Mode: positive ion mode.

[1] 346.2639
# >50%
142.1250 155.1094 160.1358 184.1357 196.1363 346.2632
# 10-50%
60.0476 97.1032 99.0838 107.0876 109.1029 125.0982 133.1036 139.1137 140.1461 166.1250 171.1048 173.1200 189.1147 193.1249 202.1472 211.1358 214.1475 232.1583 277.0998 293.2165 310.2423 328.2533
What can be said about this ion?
Losses from the precursor: H2O to 328.2533, 2 H2O to 310.2423. By mass alone: 139.1137 C9H15O+, 125.0982 C8H13O+, 109.1029 C8H13+, 107.0876 C8H11+, 97.1032 C7H13+. No formula scored well. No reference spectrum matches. Retention 4.0 min.

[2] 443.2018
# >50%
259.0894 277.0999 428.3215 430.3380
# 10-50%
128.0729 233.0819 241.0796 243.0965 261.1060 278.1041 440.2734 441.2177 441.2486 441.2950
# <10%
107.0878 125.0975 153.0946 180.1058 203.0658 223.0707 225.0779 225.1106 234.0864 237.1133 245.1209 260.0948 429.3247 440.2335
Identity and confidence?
No formula scored well. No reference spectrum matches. Retention 4.0 min.

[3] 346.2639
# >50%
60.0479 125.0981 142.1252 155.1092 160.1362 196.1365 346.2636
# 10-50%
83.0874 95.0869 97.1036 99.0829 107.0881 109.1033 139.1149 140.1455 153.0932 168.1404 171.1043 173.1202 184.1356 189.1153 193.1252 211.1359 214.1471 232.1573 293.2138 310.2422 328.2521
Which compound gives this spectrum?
Losses from the precursor: H2O to 328.2521, 2 H2O to 310.2422. By mass alone: 168.1404 C10H18NO+, 140.1455 C9H18N+, 125.0981 C8H13O+, 109.1033 C8H13+, 95.0869 C7H11+, 83.0874 C6H11+. No formula scored well. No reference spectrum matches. Retention 4.0 min.

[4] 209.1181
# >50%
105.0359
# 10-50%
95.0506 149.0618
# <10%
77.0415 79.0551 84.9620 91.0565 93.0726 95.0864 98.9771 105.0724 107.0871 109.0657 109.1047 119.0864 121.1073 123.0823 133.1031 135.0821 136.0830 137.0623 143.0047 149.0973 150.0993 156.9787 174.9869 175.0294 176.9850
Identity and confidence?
Ion C12H17O3+, likely [M+H]+ of C12H16O3; structure open. Some main peaks are unassigned, so the spectrum may be mixed. Retention 4.1 min.

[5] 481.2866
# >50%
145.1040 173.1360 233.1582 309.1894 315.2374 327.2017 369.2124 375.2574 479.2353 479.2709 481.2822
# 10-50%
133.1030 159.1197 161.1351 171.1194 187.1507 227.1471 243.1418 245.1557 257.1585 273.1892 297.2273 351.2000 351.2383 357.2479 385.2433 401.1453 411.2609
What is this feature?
Best ion formula, uncertain: C26H41O8+. This scan alone may not settle the call. Retention 4.1 min.

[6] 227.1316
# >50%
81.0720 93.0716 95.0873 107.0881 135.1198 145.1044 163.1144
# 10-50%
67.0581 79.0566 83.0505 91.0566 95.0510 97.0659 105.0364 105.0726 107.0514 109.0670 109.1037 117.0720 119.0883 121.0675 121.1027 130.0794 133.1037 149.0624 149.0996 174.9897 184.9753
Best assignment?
Losses from the precursor: CH2O2 + H2O to 163.1144, C5H8O4 to 95.0873, C6H10O4 to 81.0720. By mass alone: 121.1027 C9H13+, 95.0873 C7H11+, 95.0510 C6H7O+, 93.0716 C7H9+, 81.0720 C6H9+. No formula scored well. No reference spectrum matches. Retention 4.1 min.

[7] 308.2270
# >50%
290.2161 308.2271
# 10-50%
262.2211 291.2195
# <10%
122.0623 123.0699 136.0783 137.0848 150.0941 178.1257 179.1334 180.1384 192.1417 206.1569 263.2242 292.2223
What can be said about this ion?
Losses from the precursor: H2O to 290.2161, CH2O2 to 262.2211. No formula scored well. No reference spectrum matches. Retention 4.2 min.

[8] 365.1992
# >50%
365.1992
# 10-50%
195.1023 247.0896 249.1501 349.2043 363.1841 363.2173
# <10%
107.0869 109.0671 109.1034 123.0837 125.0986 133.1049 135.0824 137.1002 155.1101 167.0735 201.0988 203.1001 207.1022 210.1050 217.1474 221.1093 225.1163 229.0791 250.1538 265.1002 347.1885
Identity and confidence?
Best ion formula, uncertain: C20H29O6+. This scan alone may not settle the call. Retention 4.2 min.

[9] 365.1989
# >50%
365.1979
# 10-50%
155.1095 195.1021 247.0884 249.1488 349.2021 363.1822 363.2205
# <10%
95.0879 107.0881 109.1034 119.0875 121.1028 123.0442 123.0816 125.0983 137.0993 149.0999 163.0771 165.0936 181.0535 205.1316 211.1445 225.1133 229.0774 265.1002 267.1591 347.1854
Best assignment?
Best ion formula, uncertain: C20H29O6+. This scan alone may not settle the call. Retention 4.2 min.

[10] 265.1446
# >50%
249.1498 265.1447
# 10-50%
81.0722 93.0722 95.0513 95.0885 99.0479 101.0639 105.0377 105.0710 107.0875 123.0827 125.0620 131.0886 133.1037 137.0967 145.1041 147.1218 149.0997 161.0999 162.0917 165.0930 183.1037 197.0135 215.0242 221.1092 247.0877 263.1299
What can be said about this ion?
Best ion formula, uncertain: C15H21O4+. Some main peaks are unassigned, so the spectrum may be mixed. Retention 4.2 min.

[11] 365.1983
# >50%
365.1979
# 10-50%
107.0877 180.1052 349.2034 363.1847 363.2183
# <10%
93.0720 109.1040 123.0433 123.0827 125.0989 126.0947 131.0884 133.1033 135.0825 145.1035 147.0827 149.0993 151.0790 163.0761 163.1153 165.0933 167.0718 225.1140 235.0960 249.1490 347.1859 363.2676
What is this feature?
Best ion formula, uncertain: C20H29O6+. This scan alone may not settle the call. Retention 4.3 min.

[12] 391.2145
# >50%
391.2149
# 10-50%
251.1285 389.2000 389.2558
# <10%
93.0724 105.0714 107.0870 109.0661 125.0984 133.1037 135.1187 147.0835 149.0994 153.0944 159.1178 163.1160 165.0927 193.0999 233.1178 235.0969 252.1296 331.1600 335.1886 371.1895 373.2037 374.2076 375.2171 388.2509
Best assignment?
Best ion formula, uncertain: C20H32NaO6+. This scan alone may not settle the call. Retention 4.3 min.

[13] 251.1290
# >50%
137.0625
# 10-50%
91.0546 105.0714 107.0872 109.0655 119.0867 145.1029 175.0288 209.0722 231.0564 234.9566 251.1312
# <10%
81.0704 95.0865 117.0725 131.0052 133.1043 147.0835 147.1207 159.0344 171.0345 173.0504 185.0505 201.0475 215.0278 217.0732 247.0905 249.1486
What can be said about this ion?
Best ion formula, uncertain: C14H19O4+. Some main peaks are unassigned, so the spectrum may be mixed. Retention 4.3 min.

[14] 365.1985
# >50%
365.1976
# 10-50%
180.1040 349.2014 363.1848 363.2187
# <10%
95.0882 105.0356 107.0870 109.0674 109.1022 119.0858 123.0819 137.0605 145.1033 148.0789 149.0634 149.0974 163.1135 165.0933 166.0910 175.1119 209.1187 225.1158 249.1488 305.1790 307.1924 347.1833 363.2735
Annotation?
Best ion formula, uncertain: C20H29O6+. This scan alone may not settle the call. Retention 4.3 min.

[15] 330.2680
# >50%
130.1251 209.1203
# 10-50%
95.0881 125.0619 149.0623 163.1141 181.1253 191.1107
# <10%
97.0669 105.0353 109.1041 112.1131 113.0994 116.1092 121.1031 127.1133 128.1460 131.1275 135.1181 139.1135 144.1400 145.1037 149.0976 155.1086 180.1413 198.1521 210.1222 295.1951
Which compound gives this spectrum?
Best ion formula, uncertain: C18H36NO4+. This scan alone may not settle the call. Some main peaks are unassigned, so the spectrum may be mixed. Retention 4.3 min.

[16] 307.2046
# >50%
122.0984 [C8H12N+] 182.1199 [C10H16NO2+]
# 10-50%
164.1093 [C10H14NO+] 247.1839 [C15H23N2O+ (C2H4O2 lost)]
# <10%
83.0875 [C6H11+] 95.0875 105.0708 107.0882 108.0825 109.0910 110.0969 119.0869 121.0925 123.0835 123.1021 126.0934 [C7H12NO+] 135.0823 136.1143 145.1035 149.0976 151.0742 165.0930 165.1126 180.1048 183.1236 248.1879 290.2160 305.1760
Best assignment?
Best ion formula, uncertain: C17H27N2O3+. Retention 4.3 min.

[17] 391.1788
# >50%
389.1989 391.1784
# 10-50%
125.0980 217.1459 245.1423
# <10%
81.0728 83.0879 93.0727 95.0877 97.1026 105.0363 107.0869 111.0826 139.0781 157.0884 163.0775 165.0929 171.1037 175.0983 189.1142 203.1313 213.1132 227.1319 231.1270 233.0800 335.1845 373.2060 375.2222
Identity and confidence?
By mass alone: 125.0980 C8H13O+, 107.0869 C8H11+, 97.1026 C7H13+. No formula scored well. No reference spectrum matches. Retention 4.4 min.

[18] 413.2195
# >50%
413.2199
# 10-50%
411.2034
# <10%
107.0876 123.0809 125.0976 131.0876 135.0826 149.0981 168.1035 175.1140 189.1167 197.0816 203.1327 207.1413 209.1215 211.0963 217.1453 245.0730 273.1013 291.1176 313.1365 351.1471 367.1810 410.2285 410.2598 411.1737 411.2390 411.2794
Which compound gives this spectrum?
Best ion formula, uncertain: C19H34NaO8+. This ion alone may not settle the call. Retention 4.4 min.

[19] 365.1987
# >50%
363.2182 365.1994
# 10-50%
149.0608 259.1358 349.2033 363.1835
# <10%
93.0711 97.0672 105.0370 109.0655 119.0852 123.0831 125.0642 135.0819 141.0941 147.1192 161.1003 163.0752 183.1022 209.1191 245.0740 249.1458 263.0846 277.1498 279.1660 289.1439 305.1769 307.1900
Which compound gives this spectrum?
Best ion formula, uncertain: C20H29O6+. This scan alone may not settle the call. Retention 4.4 min.

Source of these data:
Species: Homo sapiens
MS platform: impact
Extract: methanol-water (1:1)
Method: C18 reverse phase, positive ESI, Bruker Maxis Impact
Material: feces
Clinical group: healthy
Study: SEED Grants - - Fecal
